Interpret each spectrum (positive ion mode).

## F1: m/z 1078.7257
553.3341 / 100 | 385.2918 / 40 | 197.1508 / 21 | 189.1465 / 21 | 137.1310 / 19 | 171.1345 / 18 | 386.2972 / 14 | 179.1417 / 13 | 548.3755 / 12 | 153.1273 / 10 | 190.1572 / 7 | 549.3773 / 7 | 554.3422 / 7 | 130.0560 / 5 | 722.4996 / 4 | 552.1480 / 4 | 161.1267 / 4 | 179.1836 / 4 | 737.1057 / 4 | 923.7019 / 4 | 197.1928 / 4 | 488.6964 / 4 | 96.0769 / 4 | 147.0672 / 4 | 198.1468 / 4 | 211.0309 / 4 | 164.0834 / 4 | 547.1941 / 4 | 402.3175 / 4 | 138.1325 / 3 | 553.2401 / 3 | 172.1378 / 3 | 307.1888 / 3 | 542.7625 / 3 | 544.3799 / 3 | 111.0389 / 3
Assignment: Best ion formula, uncertain: C56H104NO18+. Another ion of the same compound would help confirm this. Much of the strong signal is not assigned to this ion. It comes off at 478 s.

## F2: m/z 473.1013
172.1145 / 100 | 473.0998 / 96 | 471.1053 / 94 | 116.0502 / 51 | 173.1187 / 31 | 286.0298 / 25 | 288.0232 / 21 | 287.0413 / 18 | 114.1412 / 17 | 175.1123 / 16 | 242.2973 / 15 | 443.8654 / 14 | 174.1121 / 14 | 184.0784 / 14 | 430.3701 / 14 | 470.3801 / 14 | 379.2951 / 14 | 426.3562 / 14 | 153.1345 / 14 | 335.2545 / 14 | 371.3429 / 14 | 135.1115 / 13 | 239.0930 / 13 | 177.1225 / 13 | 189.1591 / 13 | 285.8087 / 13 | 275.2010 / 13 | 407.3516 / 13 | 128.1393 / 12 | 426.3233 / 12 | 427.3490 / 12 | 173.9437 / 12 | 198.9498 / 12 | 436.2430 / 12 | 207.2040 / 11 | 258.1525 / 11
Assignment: Small ions: 135.1115 C5H15N2O2+, 116.0502 C8H6N+. It comes off at 576 s.

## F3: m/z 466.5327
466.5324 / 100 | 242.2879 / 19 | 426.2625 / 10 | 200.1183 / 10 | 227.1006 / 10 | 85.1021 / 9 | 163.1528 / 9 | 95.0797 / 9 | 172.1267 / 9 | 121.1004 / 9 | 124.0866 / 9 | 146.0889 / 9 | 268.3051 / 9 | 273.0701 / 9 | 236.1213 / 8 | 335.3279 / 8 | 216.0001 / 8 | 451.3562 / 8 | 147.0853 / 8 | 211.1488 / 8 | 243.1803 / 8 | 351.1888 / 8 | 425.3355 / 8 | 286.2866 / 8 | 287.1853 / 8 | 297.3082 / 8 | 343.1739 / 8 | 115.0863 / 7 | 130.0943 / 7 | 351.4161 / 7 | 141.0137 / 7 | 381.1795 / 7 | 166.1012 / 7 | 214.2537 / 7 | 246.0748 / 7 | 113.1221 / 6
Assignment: Best ion formula, uncertain: C32H68N+. This scan alone may not settle the call. It comes off at 766 s.

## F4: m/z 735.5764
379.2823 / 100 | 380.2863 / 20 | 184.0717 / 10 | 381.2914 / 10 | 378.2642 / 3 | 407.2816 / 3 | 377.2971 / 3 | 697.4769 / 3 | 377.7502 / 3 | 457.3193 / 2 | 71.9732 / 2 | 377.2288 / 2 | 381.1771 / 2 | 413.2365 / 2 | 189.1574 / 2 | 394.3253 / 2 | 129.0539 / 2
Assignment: Best ion formula, uncertain: C42H80NaO8+. It comes off at 517 s.

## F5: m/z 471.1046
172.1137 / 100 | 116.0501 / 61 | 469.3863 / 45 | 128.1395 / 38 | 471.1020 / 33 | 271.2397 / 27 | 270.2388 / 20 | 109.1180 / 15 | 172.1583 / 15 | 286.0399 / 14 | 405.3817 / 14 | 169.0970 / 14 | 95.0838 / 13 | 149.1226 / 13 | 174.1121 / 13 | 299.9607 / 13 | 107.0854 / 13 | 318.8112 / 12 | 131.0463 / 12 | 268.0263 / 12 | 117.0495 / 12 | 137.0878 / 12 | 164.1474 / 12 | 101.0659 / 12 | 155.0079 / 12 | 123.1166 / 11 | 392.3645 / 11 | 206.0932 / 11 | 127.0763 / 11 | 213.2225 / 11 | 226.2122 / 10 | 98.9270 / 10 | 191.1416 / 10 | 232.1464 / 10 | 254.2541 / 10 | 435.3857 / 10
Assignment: Mass differences fit C8H13NO5 to 268.0263. Small ions: 127.0763 C7H11O2+, 123.1166 C9H15+, 116.0501 C8H6N+, 107.0854 C8H11+. It comes off at 624 s.

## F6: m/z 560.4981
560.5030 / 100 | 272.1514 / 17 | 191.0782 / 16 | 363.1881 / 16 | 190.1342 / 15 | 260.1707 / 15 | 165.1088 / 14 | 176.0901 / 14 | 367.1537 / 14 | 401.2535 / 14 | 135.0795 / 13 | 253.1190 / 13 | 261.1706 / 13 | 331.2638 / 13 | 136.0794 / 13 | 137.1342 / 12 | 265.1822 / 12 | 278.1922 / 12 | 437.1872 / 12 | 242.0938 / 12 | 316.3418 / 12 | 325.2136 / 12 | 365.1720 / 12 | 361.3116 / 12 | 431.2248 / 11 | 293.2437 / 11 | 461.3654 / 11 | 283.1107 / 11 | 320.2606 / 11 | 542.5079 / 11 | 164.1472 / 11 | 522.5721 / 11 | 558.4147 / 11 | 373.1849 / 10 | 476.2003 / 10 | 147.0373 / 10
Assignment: The ion is C34H67NNaO3+. Another ion of the same compound would help confirm this. Much of the strong signal is not assigned to this ion. It comes off at 530 s.

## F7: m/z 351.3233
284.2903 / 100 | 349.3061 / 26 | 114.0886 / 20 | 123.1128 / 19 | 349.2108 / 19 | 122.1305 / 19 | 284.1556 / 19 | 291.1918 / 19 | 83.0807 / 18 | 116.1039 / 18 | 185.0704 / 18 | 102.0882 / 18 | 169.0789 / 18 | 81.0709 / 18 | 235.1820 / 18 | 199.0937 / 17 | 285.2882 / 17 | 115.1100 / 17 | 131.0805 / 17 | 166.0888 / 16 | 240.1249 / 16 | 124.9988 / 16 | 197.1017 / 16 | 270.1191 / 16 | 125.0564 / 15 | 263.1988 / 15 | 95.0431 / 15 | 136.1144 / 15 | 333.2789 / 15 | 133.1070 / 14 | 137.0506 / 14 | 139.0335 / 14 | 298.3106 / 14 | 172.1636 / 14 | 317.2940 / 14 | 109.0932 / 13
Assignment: Small ions: 131.0805 C5H11N2O2+, 81.0709 C6H9+. It comes off at 630 s.

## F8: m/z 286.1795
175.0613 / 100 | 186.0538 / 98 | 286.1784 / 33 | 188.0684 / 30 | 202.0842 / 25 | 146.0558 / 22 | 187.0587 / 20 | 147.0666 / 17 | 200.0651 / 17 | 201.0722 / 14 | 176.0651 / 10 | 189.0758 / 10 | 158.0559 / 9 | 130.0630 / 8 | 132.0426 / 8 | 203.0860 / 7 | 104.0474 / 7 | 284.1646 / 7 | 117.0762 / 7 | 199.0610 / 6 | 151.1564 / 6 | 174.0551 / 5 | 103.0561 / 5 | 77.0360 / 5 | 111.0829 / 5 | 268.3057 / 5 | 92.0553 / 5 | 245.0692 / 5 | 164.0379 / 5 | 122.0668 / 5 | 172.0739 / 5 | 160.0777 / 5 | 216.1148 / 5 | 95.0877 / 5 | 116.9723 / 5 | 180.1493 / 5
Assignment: Tentative formulas, best first: C18H24NO2+ (36% of fragment height). It comes off at 743 s.

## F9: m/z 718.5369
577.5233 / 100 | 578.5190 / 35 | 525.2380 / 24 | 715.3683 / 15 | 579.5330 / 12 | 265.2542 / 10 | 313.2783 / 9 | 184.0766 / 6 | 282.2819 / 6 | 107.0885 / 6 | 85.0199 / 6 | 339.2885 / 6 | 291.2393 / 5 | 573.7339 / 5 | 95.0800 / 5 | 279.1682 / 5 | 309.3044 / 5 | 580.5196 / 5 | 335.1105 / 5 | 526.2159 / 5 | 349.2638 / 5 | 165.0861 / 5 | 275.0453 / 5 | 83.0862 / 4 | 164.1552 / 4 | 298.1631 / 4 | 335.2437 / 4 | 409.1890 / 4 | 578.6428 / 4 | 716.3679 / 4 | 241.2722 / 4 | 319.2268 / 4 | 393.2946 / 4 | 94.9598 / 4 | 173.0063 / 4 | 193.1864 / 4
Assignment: The ion is C39H77NO8P+. It comes off at 444 s.

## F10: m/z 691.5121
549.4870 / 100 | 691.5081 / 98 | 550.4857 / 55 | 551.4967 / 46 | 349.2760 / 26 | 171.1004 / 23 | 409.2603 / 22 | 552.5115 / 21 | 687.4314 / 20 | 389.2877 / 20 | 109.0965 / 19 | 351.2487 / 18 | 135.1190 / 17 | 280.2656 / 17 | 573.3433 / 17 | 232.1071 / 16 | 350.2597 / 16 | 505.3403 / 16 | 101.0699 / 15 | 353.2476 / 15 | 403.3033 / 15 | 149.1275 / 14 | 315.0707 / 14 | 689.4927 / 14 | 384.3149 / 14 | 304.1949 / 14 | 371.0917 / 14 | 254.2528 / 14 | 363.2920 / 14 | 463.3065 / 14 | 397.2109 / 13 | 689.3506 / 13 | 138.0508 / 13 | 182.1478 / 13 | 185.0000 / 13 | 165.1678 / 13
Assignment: Small ions: 149.1275 C6H17N2O2+, 101.0699 C4H9N2O+. It comes off at 590 s.

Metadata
Sample origin: Pseudomonas aeruginosa
MS platform: maXis
Sample: strain: PA14; treatment: no bicarbonate (control)
Project: Bicarbonate and Pseudomonas 3D
